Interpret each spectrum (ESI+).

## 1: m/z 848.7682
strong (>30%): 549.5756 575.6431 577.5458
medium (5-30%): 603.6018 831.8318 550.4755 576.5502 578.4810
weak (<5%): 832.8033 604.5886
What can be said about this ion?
Tentative composition C53H102NO6+. A better scan would help confirm this. Retention 27.6 min.

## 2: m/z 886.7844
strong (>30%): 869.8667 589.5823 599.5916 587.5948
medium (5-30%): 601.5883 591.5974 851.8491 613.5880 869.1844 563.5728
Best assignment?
Tentative composition C56H104NO6+. A better scan would help confirm this. Retention 27.6 min.

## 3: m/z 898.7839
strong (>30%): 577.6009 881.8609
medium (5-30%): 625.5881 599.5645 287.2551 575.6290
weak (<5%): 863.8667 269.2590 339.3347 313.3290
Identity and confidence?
Tentative composition C57H104NO6+. Retention 27.7 min.

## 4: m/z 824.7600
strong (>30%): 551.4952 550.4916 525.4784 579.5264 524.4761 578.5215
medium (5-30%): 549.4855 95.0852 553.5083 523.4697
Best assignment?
Tentative composition C51H100NO6+. What was isolated is the M+2 isotope of that ion. Retention 27.7 min.

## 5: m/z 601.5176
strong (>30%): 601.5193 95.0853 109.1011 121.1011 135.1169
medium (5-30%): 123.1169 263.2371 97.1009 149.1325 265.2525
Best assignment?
Tentative composition C39H69O4+. Confidence 0.85. Retention 27.7 min.
Annotated peaks: 601.5193 precursor; 265.2525 C18H33O+; 263.2371 C18H31O+; 149.1325 C11H17+; 135.1169 C10H15+; 123.1169 C9H15+; 121.1011 C9H13+; 109.1011 C8H13+; 97.1009 C7H13+; 95.0853 C7H11+

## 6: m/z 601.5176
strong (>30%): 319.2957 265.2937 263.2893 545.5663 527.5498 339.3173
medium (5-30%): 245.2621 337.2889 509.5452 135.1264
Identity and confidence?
Tentative composition C39H69O4+. A better scan would help confirm this. Much of the strong signal is not assigned to this ion. Retention 27.7 min.

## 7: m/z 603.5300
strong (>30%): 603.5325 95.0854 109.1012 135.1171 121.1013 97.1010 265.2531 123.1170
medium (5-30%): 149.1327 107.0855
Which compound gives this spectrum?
Ranked ion formulas (unconfirmed): C34H71N2O6+ (86% of fragment height). Under C34H71N2O6+: fragments: 265.2531 C18H33O+, 149.1327 C11H17+, 135.1171 C10H15+, 123.1170 C9H15+, 121.1013 C9H13+, 109.1012 C8H13+, 107.0855 C8H11+, 97.1010 C7H13+, 95.0854 C7H11+. Retention 27.8 min.

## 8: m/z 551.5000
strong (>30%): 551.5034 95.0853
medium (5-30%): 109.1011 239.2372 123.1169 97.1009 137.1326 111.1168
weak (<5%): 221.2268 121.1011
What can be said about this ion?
Low-mass fragments fit 137.1326 C10H17+, 123.1169 C9H15+, 121.1011 C9H13+, 111.1168 C8H15+, 109.1011 C8H13+, 97.1009 C7H13+, 95.0853 C7H11+. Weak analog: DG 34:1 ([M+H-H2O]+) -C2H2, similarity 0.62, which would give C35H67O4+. Retention 27.8 min.

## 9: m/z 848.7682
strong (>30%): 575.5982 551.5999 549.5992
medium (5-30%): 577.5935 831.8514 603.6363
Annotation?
Tentative composition C53H102NO6+. A better scan would help confirm this. Confidence 0.84. Retention 27.8 min.
Annotated peaks: 577.5935 C39H77O2+

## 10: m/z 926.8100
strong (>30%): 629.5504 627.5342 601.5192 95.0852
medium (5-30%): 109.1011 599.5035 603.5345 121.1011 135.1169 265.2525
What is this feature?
Tentative composition C59H106NO6+. Retention 27.8 min.

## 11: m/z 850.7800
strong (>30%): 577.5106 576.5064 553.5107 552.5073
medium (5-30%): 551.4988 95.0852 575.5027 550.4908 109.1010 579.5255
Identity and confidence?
Ion formula C53H102NO6+; adduct and structure open. What was isolated is the M+2 isotope of that ion. Retention 27.8 min.

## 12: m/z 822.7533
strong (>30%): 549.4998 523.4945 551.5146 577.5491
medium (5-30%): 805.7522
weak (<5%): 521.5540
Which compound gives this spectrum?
Ion formula C51H100NO6+; adduct and structure open. A better scan would help confirm this. Retention 27.8 min.

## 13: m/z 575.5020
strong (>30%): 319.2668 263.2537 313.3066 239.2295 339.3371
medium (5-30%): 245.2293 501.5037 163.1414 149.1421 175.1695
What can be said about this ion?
Tentative composition C37H67O4+. Much of the strong signal is not assigned to this ion. Retention 27.8 min.

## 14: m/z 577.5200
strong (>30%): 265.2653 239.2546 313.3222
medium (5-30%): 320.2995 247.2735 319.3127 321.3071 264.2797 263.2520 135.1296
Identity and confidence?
Ion formula C37H69O4+; adduct and structure open. A better scan would help confirm this. Much of the strong signal is not assigned to this ion. Retention 27.9 min.

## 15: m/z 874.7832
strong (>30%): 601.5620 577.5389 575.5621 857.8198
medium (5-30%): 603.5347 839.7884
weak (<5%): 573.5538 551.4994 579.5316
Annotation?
Ion formula C55H104NO6+; adduct and structure open. A better scan would help confirm this. Confidence 0.91. Retention 27.9 min.
Annotated peaks: 603.5347 C39H71O4+

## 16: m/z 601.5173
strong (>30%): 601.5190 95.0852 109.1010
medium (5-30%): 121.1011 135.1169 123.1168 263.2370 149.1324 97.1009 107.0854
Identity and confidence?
C39H69O4+; most likely C39H70O5 as [M+H-H2O]+. No structure assigned. Confidence 0.85. Retention 27.9 min.
Annotated peaks: 601.5190 precursor; 263.2370 C18H31O+; 149.1324 C11H17+; 135.1169 C10H15+; 123.1168 C9H15+; 121.1011 C9H13+; 109.1010 C8H13+; 107.0854 C8H11+; 97.1009 C7H13+; 95.0852 C7H11+

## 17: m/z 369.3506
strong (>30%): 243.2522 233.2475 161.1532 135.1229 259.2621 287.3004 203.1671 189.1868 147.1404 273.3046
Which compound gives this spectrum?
Tentative composition C27H45+. A better scan would help confirm this. Much of the strong signal is not assigned to this ion. Retention 27.9 min.

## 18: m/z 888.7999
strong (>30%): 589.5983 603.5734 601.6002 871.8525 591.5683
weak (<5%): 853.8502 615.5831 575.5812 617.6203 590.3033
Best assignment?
Tentative composition C56H106NO6+. Retention 27.9 min.

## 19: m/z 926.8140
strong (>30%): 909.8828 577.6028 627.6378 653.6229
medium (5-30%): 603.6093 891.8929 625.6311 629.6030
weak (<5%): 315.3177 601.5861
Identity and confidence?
Tentative composition C59H108NO6+. Retention 27.9 min.

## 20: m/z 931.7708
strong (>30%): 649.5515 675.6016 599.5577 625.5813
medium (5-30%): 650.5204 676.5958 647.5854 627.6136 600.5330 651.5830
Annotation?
Tentative composition C59H104NaO6+. Retention 28.0 min.

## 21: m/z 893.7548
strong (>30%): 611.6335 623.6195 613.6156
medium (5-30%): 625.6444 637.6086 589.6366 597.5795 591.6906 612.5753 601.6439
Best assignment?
Ion formula C56H102NaO6+; adduct and structure open. A better scan would help confirm this. Retention 28.0 min.

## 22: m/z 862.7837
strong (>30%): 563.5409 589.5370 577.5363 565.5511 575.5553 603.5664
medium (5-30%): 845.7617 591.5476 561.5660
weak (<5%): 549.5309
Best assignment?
Ion formula C54H104NO6+; adduct and structure open. A better scan would help confirm this. Retention 28.0 min.

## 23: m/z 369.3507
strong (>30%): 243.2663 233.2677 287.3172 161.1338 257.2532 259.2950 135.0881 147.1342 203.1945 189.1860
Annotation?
Tentative composition C27H45+. A better scan would help confirm this. Much of the strong signal is not assigned to this ion. Retention 28.1 min.

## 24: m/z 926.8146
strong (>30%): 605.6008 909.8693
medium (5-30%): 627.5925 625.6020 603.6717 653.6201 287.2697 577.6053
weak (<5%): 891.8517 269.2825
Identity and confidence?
Tentative composition C59H108NO6+. Confidence 0.80. Retention 28.1 min.
Annotated peaks: 627.5925 C39H79O5+; 605.6008 C44H77+

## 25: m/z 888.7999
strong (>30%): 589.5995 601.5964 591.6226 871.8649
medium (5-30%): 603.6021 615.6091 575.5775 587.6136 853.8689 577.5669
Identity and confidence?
Tentative composition C56H106NO6+. A better scan would help confirm this. Retention 28.1 min.

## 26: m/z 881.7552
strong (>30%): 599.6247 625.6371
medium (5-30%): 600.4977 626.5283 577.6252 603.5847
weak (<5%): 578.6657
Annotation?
Ion formula C55H102NaO6+; adduct and structure open. A better scan would help confirm this. Retention 28.1 min.

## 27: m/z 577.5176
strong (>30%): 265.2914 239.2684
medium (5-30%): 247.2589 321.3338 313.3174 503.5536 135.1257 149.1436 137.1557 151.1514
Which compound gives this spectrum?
Ion formula C37H69O4+; adduct and structure open. A better scan would help confirm this. Retention 28.1 min.

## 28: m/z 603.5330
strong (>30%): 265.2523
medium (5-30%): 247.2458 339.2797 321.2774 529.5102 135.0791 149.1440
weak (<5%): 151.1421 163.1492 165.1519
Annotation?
C39H71O4+; most likely C39H72O5 as [M+H-H2O]+. No structure assigned. Likely class: Glycerolipids. A better scan would help confirm this. Confidence 0.90. Retention 28.2 min.
Annotated peaks: 265.2523 C18H33O+

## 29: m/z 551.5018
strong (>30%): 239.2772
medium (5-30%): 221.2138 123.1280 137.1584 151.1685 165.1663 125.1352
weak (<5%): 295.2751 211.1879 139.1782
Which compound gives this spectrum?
Ion formula C35H67O4+; adduct and structure open. A better scan would help confirm this. Much of the strong signal is not assigned to this ion. Retention 28.2 min.

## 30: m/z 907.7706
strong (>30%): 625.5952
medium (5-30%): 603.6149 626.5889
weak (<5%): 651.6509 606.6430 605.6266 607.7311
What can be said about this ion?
Ion formula C57H104NaO6+; adduct and structure open. A better scan would help confirm this. Retention 28.2 min.

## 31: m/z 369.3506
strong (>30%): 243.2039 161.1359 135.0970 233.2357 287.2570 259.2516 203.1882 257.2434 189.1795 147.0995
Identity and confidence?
Ion formula C27H45+; adduct and structure open. A better scan would help confirm this. Much of the strong signal is not assigned to this ion. Retention 28.2 min.

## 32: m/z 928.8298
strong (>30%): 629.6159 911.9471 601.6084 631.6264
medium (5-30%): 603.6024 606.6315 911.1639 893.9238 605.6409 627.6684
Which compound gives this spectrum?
Ion formula C59H110NO6+; adduct and structure open. A better scan would help confirm this. Retention 28.3 min.

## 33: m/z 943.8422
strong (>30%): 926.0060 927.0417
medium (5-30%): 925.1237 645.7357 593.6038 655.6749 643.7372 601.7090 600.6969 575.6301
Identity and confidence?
Tentative composition C59H111N2O6+. This ion alone may not settle the call. Retention 28.3 min.

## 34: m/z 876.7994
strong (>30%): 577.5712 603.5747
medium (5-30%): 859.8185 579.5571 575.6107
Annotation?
Ion formula C55H106NO6+; adduct and structure open. A better scan would help confirm this. Retention 28.3 min.

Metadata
MS platform: LTQ Velos ETD
Run type: pooled QC
Method: LC-MS/MS lipidomics, positive mode
Title: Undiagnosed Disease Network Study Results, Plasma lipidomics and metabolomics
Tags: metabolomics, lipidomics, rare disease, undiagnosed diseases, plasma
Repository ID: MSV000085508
